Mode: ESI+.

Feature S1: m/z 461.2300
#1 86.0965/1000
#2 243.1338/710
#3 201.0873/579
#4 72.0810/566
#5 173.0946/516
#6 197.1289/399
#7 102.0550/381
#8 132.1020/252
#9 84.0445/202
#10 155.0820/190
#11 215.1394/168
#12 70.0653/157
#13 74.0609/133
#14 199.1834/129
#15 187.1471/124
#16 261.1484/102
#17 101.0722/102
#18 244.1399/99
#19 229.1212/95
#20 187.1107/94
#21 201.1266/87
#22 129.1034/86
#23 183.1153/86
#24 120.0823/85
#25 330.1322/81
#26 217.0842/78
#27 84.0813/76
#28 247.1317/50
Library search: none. Formula: undetermined. Fragments with one fitting formula: 102.0550 C4H8NO2+, 86.0965 C5H12N+, 84.0813 C5H10N+, 84.0445 C4H6NO+, 74.0609 C3H8NO+, 72.0810 C4H10N+, 70.0653 C4H8N+. RT 1.5 min.

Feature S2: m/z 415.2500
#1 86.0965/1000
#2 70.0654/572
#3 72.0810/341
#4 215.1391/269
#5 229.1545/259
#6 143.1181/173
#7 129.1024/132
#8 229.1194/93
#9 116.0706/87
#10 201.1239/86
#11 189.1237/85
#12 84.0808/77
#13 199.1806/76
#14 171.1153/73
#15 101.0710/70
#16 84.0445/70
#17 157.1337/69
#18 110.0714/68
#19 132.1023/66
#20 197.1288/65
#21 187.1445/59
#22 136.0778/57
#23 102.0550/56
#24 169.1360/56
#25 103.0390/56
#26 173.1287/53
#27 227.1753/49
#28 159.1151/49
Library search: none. Formula: undetermined. Fragments with one fitting formula: 132.1023 C6H14NO2+, 116.0706 C5H10NO2+, 103.0390 C4H7O3+, 102.0550 C4H8NO2+, 101.0710 C4H9N2O+, 86.0965 C5H12N+, 84.0808 C5H10N+, 84.0445 C4H6NO+, 72.0810 C4H10N+, 70.0654 C4H8N+. RT 2.1 min.

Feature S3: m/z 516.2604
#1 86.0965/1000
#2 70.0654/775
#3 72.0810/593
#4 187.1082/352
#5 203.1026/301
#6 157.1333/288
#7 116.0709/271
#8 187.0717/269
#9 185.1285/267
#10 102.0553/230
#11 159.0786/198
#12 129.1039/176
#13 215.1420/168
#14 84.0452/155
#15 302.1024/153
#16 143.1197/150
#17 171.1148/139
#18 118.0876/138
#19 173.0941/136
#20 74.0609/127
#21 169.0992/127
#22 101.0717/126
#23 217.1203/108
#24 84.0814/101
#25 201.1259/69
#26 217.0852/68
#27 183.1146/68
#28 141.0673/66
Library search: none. Formula: undetermined. Fragments with one fitting formula: 116.0709 C5H10NO2+, 102.0553 C4H8NO2+, 101.0717 C4H9N2O+, 86.0965 C5H12N+, 84.0814 C5H10N+, 84.0452 C4H6NO+, 74.0609 C3H8NO+, 72.0810 C4H10N+, 70.0654 C4H8N+. RT 1.6 min.

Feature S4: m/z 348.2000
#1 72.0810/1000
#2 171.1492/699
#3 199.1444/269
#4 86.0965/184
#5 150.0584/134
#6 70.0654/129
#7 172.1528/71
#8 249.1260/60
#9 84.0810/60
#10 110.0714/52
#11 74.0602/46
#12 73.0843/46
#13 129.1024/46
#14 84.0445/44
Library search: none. Formula: undetermined. Fragments with one fitting formula: 86.0965 C5H12N+, 84.0810 C5H10N+, 72.0810 C4H10N+, 70.0654 C4H8N+. RT 1.7 min.

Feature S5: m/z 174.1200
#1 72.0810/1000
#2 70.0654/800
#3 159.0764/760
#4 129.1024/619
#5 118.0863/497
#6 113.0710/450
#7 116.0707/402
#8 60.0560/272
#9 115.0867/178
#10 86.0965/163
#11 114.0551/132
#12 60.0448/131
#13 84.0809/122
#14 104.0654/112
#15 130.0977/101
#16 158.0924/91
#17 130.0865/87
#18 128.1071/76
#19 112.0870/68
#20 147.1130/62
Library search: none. Formula: undetermined. RT 0.4 min.

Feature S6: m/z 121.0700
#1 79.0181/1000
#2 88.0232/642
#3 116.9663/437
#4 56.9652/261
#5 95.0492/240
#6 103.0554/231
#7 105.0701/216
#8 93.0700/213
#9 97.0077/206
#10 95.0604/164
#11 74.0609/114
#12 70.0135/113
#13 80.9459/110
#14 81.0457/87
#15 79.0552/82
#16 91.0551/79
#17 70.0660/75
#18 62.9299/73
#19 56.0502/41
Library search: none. Formula: undetermined. RT 1.3 min.

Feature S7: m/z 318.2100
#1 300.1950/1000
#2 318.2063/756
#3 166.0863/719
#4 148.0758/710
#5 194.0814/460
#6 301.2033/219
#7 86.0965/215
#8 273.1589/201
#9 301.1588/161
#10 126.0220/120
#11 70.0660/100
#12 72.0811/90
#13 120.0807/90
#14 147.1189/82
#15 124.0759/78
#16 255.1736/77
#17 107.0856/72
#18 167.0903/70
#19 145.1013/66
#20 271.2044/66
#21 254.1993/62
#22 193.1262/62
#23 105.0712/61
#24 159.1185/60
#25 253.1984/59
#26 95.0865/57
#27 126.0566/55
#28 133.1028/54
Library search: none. Formula: undetermined. Fragments with one fitting formula: 107.0856 C8H11+, 95.0865 C7H11+, 86.0965 C5H12N+, 72.0811 C4H10N+, 70.0660 C4H8N+. RT 2.8 min.

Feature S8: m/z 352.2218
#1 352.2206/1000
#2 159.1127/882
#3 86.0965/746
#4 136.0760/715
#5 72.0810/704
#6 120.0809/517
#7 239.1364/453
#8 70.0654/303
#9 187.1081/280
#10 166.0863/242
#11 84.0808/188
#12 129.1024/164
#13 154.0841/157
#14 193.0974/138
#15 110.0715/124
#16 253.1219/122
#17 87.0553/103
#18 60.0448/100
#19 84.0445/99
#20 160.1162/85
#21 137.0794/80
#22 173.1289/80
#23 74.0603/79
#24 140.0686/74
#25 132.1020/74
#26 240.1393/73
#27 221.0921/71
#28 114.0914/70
Tentative composition C16H31N3NaO4+. This scan alone may not settle the call. Confidence 0.52. RT 2.2 min.
Annotated peaks: 60.0448 C2H6NO+; 70.0654 C4H8N+; 72.0810 C4H10N+; 74.0603 C3H8NO+; 84.0445 C4H6NO+; 84.0808 C5H10N+; 86.0965 C5H12N+; 87.0553 C3H7N2O+; 110.0715 C5H8N3+; 114.0914 C6H12NO+; 120.0809 C8H10N+; 129.1024 C6H13N2O+; 132.1020 C6H14NO2+; 136.0760 C8H10NO+; 140.0686 C5H11NNaO2+; 154.0841 C6H13NNaO2+; 159.1127 C7H15N2O2+; 166.0863 C9H12NO2+; 173.1289 C8H17N2O2+; 187.1081 C8H15N2O3+; 193.0974 C10H13N2O2+; 239.1364 C10H20N2NaO3+; 352.2206 C16H31N3NaO4+ (precursor)

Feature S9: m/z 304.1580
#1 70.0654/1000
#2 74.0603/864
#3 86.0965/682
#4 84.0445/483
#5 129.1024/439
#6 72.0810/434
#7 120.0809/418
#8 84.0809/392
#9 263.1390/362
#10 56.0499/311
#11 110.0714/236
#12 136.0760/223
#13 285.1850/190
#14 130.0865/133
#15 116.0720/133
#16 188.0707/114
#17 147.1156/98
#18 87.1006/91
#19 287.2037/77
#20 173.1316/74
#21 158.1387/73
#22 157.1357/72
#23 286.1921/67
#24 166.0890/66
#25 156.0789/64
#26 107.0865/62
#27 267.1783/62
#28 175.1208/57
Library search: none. Formula: undetermined. Fragments with one fitting formula: 120.0809 C8H10N+, 107.0865 C8H11+, 86.0965 C5H12N+, 84.0809 C5H10N+, 84.0445 C4H6NO+, 74.0603 C3H8NO+, 72.0810 C4H10N+, 70.0654 C4H8N+, 56.0499 C3H6N+. RT 1.6 min.

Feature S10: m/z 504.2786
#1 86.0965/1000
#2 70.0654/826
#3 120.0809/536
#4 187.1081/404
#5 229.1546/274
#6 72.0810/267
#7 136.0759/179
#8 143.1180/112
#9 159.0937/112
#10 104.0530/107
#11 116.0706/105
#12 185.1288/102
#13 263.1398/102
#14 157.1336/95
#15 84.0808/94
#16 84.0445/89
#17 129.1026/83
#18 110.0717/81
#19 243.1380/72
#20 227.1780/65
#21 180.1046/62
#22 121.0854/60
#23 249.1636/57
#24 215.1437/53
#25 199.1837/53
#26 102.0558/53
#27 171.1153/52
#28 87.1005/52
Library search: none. Formula: undetermined. Fragments with one fitting formula: 129.1026 C6H13N2O+, 120.0809 C8H10N+, 116.0706 C5H10NO2+, 102.0558 C4H8NO2+, 86.0965 C5H12N+, 84.0808 C5H10N+, 84.0445 C4H6NO+, 72.0810 C4H10N+, 70.0654 C4H8N+. RT 2.7 min.

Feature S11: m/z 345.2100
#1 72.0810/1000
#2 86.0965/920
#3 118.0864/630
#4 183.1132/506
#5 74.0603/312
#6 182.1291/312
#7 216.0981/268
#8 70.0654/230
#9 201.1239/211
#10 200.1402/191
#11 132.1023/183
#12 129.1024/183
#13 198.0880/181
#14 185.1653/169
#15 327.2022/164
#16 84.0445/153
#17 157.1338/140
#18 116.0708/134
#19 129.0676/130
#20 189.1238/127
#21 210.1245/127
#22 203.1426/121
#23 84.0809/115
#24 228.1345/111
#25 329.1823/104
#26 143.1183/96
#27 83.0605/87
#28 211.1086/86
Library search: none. Formula: undetermined. Fragments with one fitting formula: 143.1183 C7H15N2O+, 132.1023 C6H14NO2+, 118.0864 C5H12NO2+, 116.0708 C5H10NO2+, 86.0965 C5H12N+, 84.0809 C5H10N+, 84.0445 C4H6NO+, 83.0605 C4H7N2+, 74.0603 C3H8NO+, 72.0810 C4H10N+, 70.0654 C4H8N+. RT 0.9 min.

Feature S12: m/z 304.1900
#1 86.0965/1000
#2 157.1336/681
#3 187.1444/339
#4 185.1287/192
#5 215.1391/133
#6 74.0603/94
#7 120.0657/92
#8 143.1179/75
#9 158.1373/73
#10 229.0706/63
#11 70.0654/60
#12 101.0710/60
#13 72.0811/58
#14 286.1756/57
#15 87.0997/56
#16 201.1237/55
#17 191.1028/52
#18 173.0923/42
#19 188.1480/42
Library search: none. Formula: undetermined. Fragments with one fitting formula: 120.0657 C4H10NO3+, 101.0710 C4H9N2O+, 86.0965 C5H12N+, 74.0603 C3H8NO+, 72.0811 C4H10N+, 70.0654 C4H8N+. RT 0.6 min.

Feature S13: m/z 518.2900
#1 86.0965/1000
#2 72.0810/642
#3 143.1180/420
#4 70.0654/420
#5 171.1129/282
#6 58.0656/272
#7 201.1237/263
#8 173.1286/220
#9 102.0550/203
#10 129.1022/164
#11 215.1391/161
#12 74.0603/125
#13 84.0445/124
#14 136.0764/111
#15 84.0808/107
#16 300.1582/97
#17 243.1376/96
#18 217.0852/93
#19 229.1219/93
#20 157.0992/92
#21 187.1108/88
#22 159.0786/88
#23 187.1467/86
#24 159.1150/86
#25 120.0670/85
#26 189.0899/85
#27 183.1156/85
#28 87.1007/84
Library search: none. Formula: undetermined. Fragments with one fitting formula: 136.0764 C8H10NO+, 102.0550 C4H8NO2+, 86.0965 C5H12N+, 84.0808 C5H10N+, 84.0445 C4H6NO+, 74.0603 C3H8NO+, 72.0810 C4H10N+, 70.0654 C4H8N+, 58.0656 C3H8N+. RT 1.9 min.

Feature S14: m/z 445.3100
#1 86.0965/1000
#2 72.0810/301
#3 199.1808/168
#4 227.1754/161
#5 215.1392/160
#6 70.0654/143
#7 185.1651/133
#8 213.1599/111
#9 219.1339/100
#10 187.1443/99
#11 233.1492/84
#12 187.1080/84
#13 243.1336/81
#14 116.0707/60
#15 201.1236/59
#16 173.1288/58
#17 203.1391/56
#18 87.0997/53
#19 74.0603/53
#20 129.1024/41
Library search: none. Candidate ion formulas, none certain: C23H45N2O4S+, score 0.13. Fragments with one fitting formula: 116.0707 C5H10NO2+, 86.0965 C5H12N+, 74.0603 C3H8NO+, 72.0810 C4H10N+, 70.0654 C4H8N+. RT 2.1 min.

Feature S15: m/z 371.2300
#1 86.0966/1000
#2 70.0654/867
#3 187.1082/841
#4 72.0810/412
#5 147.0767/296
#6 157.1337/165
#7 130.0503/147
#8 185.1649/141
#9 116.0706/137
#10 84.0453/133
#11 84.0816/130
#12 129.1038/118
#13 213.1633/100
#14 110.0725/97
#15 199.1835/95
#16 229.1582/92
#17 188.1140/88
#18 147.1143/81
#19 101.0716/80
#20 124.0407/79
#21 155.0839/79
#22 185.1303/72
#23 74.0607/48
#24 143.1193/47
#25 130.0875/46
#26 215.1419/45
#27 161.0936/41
Tentative composition C17H31N4O5+. Confidence 0.59. RT 1.4 min.
Annotated peaks: 70.0654 C4H8N+; 72.0810 C4H10N+; 74.0607 C3H8NO+; 84.0453 C4H6NO+; 84.0816 C5H10N+; 86.0966 C5H12N+; 101.0716 C4H9N2O+; 116.0706 C5H10NO2+; 130.0503 C5H8NO3+; 147.0767 C5H11N2O3+; 157.1337 C8H17N2O+; 185.1649 C10H21N2O+; 187.1082 C8H15N2O3+; 215.1419 C15H19O+

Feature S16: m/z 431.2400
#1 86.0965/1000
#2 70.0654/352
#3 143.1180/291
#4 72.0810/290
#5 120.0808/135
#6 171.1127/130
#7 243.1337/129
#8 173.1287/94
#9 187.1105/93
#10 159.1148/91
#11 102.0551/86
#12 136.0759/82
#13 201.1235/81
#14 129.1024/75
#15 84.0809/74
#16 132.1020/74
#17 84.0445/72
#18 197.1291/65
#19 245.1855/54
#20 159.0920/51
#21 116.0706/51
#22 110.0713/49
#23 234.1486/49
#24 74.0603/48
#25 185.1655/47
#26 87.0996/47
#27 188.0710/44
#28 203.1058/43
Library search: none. Formula: undetermined. Fragments with one fitting formula: 159.0920 C10H11N2+, 120.0808 C8H10N+, 116.0706 C5H10NO2+, 102.0551 C4H8NO2+, 86.0965 C5H12N+, 84.0809 C5H10N+, 84.0445 C4H6NO+, 72.0810 C4H10N+, 70.0654 C4H8N+. RT 2.6 min.

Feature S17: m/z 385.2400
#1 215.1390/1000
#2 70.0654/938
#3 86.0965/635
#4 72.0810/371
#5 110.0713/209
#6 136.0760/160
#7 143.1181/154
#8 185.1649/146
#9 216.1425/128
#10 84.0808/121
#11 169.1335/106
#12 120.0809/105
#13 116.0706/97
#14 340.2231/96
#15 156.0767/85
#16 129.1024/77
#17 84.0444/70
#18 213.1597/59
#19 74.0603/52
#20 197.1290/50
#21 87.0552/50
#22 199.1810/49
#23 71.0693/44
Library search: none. Formula: undetermined. Fragments with one fitting formula: 136.0760 C8H10NO+, 120.0809 C8H10N+, 116.0706 C5H10NO2+, 86.0965 C5H12N+, 84.0808 C5H10N+, 84.0444 C4H6NO+, 74.0603 C3H8NO+, 72.0810 C4H10N+, 70.0654 C4H8N+. RT 1.7 min.

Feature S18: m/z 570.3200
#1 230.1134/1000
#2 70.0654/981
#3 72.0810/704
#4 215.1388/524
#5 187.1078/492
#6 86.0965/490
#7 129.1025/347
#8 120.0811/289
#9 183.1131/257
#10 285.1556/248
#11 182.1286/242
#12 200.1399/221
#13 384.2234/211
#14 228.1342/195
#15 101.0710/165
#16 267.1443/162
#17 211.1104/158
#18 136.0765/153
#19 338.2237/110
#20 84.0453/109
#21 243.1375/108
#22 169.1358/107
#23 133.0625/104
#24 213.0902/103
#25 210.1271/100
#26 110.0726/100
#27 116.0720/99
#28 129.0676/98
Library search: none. Formula: undetermined. Fragments with one fitting formula: 136.0765 C8H10NO+, 120.0811 C8H10N+, 101.0710 C4H9N2O+, 86.0965 C5H12N+, 84.0453 C4H6NO+, 72.0810 C4H10N+, 70.0654 C4H8N+. RT 1.8 min.

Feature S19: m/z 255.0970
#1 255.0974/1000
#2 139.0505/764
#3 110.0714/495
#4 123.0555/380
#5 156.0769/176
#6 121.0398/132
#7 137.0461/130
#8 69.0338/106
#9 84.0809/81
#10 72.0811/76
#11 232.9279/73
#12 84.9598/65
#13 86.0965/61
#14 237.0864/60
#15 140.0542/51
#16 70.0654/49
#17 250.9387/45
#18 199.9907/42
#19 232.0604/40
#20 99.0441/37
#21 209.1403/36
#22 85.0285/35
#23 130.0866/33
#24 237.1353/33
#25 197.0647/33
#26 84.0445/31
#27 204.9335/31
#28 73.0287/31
Tentative composition C11H15N2O5+. Confidence 0.78. RT 0.4 min.
Annotated peaks: 69.0338 C4H5O+; 70.0654 C4H8N+; 72.0811 C4H10N+; 73.0287 C3H5O2+; 84.0445 C4H6NO+; 84.0809 C5H10N+; 85.0285 C4H5O2+; 86.0965 C5H12N+; 99.0441 C5H7O2+; 121.0398 C6H5N2O+; 123.0555 C6H7N2O+; 130.0866 C6H12NO2+; 139.0505 C6H7N2O2+; 237.0864 C11H13N2O4+ loss of H2O; 255.0974 C11H15N2O5+ (precursor)

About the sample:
Species: Mus musculus
Mass spectrometer: Q Exactive
Preparation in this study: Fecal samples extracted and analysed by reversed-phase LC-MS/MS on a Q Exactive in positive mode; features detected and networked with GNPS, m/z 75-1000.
Treatment: air (control)
Method: RPLC positive mode Q Exactive
Medium: high-fat diet
Material: feces
Time: age 14 weeks
Health: healthy
Genotype: Ldlr knockout
Project: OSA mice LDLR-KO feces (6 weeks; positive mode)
